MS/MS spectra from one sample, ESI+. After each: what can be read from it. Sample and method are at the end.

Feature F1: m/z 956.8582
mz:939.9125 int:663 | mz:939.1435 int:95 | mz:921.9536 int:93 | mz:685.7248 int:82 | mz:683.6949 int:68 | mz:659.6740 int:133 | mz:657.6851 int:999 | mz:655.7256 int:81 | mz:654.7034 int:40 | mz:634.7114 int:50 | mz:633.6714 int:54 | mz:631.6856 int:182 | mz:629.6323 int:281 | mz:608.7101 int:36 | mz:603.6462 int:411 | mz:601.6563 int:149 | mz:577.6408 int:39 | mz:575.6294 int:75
Ion formula probably C61H114NO6+. RT = 72.1 min

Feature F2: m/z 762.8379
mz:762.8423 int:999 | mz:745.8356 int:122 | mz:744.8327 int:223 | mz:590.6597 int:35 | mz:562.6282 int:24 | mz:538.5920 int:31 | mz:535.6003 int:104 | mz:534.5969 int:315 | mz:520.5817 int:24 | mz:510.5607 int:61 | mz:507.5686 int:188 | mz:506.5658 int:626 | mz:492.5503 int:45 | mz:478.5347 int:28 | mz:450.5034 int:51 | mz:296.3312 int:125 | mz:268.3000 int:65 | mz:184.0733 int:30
Tentatively hexadecyl-hydroxy-dioctadecylazanium, CCCCCCCCCCCCCCCCCC[N+](O)(CCCCCCCCCCCCCCCC)CCCCCCCCCCCCCCCCCC or a related isomer (C52H108NO, [M]+). RT = 72.1 min.
Peak formulas, by exact mass: m/z 762.8423 precursor; m/z 744.8327 C52H106N+ loss of H2O; m/z 590.6597 C41H84N+; m/z 538.5920 C36H76NO+; m/z 534.5969 C37H76N+; m/z 510.5607 C34H72NO+; m/z 506.5658 C35H72N+; m/z 492.5503 C34H70N+; m/z 478.5347 C33H68N+; m/z 450.5034 C31H64N+; m/z 296.3312 C20H42N+; m/z 268.3000 C18H38N+
Ranked candidates for C52H108NO [M]+: hexadecyl-hydroxy-dioctadecylazanium, CCCCCCCCCCCCCCCCCC[N+](O)(CCCCCCCCCCCCCCCC)CCCCCCCCCCCCCCCCCC: 0.67; other: 0.33

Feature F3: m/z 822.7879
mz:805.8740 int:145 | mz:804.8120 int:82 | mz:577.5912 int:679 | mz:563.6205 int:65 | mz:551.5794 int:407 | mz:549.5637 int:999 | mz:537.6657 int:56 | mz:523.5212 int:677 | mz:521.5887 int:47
Ion formula probably C52H104NO5+. A better scan would help confirm this. RT = 72.1 min

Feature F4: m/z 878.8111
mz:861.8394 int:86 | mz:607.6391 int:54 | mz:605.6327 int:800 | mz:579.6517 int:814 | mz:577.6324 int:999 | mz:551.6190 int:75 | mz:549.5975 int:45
Ion formula probably C55H108NO6+. A better scan would help confirm this. RT = 72.1 min

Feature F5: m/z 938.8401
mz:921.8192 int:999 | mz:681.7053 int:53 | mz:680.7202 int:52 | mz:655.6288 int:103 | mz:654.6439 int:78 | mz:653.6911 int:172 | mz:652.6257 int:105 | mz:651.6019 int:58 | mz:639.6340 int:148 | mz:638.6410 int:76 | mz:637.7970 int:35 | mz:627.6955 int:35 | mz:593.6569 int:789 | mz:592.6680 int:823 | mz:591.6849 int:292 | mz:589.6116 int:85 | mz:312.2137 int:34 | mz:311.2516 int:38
Ion formula probably C61H110NO5+. What was isolated is the M+2 isotope of that ion. RT = 72.1 min

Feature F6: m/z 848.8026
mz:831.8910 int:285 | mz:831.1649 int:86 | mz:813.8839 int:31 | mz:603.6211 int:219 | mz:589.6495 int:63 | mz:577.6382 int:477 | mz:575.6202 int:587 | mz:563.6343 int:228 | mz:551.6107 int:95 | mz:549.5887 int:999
Ion formula probably C54H106NO5+. A better scan would help confirm this. RT = 72.2 min

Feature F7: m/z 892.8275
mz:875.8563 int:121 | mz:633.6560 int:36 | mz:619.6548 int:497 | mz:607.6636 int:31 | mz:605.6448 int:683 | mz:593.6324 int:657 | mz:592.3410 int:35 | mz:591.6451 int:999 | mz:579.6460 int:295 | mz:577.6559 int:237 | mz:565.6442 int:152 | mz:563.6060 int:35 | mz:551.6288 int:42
Composition C56H110NO6+; not identified further. A better scan would help confirm this. RT = 72.2 min

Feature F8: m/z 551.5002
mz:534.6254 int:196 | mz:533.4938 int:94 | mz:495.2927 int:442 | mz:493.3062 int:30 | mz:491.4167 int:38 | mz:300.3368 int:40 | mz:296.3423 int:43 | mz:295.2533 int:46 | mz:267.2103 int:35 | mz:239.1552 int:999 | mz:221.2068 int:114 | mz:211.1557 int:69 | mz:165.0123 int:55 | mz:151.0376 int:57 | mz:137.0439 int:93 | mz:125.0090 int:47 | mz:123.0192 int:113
Composition C35H67O4+; not identified further. A better scan would help confirm this. RT = 72.2 min

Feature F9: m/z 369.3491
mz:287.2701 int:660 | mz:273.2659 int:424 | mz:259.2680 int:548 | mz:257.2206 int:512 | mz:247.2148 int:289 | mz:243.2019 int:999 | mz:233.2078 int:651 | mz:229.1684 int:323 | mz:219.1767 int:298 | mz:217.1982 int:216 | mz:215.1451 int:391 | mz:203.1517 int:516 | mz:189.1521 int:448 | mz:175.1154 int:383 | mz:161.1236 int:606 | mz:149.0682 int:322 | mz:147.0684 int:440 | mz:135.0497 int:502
Composition C27H45+; not identified further. A better scan would help confirm this. Some main peaks are unassigned, so the spectrum may be mixed. RT = 72.2 min

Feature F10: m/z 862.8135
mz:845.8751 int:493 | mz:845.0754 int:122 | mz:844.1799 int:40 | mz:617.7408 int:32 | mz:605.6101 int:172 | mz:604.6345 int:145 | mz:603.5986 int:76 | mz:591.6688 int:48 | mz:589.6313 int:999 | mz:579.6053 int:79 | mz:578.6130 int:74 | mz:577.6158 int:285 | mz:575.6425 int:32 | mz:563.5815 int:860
Ion formula probably C55H108NO5+. A better scan would help confirm this. RT = 72.3 min

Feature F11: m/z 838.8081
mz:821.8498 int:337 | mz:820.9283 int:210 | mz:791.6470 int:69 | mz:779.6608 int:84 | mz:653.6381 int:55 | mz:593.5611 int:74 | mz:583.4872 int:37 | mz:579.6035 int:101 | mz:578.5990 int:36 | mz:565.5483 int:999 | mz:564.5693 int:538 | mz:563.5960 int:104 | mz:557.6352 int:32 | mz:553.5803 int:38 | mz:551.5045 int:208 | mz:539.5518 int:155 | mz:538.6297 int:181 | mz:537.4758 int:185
Ion formula probably C53H106NO5+. What was isolated is the M+2 isotope of that ion. RT = 72.4 min

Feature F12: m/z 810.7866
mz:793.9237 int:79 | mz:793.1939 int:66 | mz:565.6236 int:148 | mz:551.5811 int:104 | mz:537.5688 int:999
Ion formula probably C51H104NO5+. A better scan would help confirm this. RT = 72.4 min

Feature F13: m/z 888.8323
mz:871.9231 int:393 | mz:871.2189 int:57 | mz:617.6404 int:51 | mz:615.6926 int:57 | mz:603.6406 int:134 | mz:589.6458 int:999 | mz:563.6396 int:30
Ion formula probably C57H110NO5+. A better scan would help confirm this. RT = 72.4 min

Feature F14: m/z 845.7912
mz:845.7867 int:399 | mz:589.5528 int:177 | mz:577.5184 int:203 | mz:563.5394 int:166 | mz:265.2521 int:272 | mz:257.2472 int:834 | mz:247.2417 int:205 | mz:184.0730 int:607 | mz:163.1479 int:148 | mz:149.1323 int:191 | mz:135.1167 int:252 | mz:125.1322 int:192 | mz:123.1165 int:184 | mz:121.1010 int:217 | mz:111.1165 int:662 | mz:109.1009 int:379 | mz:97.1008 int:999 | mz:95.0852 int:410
By mass alone: 163.1479 C12H19+, 149.1323 C11H17+, 135.1167 C10H15+, 125.1322 C9H17+, 123.1165 C9H15+, 121.1010 C9H13+, 111.1165 C8H15+, 109.1009 C8H13+, 97.1008 C7H13+, 95.0852 C7H11+. RT = 72.4 min

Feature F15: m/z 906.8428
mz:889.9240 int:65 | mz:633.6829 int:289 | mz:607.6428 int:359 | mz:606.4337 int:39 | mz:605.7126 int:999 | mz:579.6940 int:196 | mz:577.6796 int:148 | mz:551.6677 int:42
Ion formula probably C57H112NO6+. RT = 72.5 min

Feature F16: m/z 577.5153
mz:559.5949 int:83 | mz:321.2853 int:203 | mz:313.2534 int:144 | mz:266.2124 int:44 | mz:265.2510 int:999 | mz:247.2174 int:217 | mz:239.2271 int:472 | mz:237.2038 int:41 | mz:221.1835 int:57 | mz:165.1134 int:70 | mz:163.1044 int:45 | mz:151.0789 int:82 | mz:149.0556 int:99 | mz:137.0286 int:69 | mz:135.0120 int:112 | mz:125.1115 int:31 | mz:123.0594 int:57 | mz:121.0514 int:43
Ion formula probably C37H69O4+. RT = 72.5 min.
Peak formulas, by exact mass: m/z 313.2534 C22H33O+; m/z 265.2510 C18H33O+

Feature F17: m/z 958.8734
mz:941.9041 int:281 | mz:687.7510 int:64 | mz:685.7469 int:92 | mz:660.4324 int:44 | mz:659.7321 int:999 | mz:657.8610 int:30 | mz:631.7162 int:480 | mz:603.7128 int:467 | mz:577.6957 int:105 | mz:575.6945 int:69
Composition C61H116NO6+; not identified further. A better scan would help confirm this. RT = 72.5 min

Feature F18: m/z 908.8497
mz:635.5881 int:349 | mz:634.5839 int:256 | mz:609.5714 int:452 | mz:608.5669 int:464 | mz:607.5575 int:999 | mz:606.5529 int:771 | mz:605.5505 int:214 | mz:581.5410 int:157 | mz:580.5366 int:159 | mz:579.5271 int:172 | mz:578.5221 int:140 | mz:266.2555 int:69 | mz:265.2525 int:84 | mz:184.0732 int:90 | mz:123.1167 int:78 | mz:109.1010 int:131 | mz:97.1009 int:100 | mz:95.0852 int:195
Composition C57H112NO6+; not identified further. What was isolated is the M+2 isotope of that ion. RT = 72.5 min

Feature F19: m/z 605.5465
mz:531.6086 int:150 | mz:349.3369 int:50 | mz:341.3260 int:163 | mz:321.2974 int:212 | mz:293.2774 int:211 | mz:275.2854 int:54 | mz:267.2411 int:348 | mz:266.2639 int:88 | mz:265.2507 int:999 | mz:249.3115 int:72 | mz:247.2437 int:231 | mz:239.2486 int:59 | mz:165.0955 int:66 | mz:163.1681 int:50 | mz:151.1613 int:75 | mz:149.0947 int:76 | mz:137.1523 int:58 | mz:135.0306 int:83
Ion formula probably C39H73O4+. RT = 72.6 min

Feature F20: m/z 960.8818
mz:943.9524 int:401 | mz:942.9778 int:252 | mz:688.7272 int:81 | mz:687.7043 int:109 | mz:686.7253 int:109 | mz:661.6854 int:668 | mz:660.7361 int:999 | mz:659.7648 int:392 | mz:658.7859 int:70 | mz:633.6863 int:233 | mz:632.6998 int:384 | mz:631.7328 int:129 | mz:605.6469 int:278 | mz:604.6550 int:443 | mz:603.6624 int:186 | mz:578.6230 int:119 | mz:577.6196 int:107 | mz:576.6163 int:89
Ion formula probably C61H116NO6+. What was isolated is the M+2 isotope of that ion. RT = 72.6 min

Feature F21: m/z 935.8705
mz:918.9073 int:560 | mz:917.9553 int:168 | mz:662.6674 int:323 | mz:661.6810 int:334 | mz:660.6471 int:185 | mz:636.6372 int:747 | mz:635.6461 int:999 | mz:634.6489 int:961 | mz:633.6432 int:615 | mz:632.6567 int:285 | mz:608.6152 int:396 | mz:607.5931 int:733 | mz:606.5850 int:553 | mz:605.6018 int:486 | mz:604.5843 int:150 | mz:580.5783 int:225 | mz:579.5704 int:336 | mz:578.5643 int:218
Ion formula probably C58H115N2O6+. RT = 72.6 min

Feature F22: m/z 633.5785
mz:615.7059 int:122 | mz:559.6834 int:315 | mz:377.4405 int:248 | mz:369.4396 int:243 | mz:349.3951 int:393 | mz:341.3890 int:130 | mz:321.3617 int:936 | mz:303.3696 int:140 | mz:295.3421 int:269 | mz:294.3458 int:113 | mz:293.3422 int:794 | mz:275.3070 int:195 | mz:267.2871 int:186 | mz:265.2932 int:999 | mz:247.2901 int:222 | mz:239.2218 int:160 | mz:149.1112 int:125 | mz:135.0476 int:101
Ion formula probably C41H77O4+. A better scan would help confirm this. RT = 72.6 min

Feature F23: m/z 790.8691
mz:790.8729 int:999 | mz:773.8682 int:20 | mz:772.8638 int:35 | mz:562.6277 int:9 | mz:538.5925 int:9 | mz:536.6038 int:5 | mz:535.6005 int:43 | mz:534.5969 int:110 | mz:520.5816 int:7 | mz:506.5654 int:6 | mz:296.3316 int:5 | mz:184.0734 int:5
Tentatively N,N-dioctadecyloctadecan-1-amine oxide, CCCCCCCCCCCCCCCCCC[N+]([O-])(CCCCCCCCCCCCCCCCCC)CCCCCCCCCCCCCCCCCC or a related isomer (C54H111NO, [M+H]+). RT = 72.6 min.
Peak formulas, by exact mass: m/z 790.8729 precursor; m/z 772.8638 C54H110N+ loss of H2O; m/z 562.6277 C39H80N+; m/z 538.5925 C36H76NO+; m/z 534.5969 C37H76N+; m/z 520.5816 C36H74N+; m/z 506.5654 C35H72N+; m/z 296.3316 C20H42N+
Ranked candidates for C54H111NO [M+H]+: N,N-dioctadecyloctadecan-1-amine oxide, CCCCCCCCCCCCCCCCCC[N+]([O-])(CCCCCCCCCCCCCCCCCC)CCCCCCCCCCCCCCCCCC: 0.60; other: 0.40

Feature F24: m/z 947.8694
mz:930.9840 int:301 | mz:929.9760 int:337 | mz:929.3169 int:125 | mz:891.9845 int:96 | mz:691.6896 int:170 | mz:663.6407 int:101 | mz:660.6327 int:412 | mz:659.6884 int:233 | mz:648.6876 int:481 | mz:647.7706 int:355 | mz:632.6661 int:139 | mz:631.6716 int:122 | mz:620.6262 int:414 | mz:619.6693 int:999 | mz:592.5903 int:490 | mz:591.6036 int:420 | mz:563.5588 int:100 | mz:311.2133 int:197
Ion formula probably C59H115N2O6+. This ion alone may not settle the call. RT = 72.7 min

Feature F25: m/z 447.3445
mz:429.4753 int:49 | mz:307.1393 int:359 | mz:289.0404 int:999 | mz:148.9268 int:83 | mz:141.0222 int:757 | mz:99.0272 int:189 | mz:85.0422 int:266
Ion formula probably C28H47O4+. A better scan would help confirm this. Some main peaks are unassigned, so the spectrum may be mixed. RT = 72.7 min

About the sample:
Species: Homo sapiens
MS platform: LTQ Orbitrap Velos
Preparation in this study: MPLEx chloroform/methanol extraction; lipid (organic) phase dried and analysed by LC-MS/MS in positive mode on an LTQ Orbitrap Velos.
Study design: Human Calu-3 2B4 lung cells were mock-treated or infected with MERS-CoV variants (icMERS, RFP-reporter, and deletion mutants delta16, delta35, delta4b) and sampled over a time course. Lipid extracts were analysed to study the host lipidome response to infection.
This injection: method: lipidomics, positive mode; treatment: mock infection; material: Calu-3 2B4 cells; time: 18 hours
Project: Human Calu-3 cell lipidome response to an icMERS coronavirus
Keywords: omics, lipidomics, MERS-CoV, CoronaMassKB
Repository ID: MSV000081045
